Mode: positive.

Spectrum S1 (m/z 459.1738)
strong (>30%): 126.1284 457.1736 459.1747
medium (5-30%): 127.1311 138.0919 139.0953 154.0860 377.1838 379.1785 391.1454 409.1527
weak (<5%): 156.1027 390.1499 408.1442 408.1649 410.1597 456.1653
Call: By mass alone: 138.0919 C8H12NO+, 126.1284 C8H16N+. Formula: undetermined. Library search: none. RT = 186 s

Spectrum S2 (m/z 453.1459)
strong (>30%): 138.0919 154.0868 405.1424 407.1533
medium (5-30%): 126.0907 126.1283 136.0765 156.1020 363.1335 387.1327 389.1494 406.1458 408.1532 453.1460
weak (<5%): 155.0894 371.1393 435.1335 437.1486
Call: Mass differences fit CH4S to 405.1424. By mass alone: 156.1020 C8H14NO2+, 154.0868 C8H12NO2+, 138.0919 C8H12NO+, 136.0765 C8H10NO+, 126.1283 C8H16N+. Ranked ion formulas (unconfirmed): C22H26N2NaO5S+ (93% of fragment height). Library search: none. RT = 186 s

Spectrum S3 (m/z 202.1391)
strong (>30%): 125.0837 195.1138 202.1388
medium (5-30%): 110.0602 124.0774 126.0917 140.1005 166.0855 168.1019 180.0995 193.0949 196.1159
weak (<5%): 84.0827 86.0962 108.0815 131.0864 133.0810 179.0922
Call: Formula: undetermined. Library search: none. RT = 194 s

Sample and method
Organism: Homo sapiens
Instrument: maXis
Study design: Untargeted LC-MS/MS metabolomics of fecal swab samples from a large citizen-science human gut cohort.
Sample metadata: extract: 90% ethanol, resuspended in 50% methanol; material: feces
Study: AmericanGut3K dataset
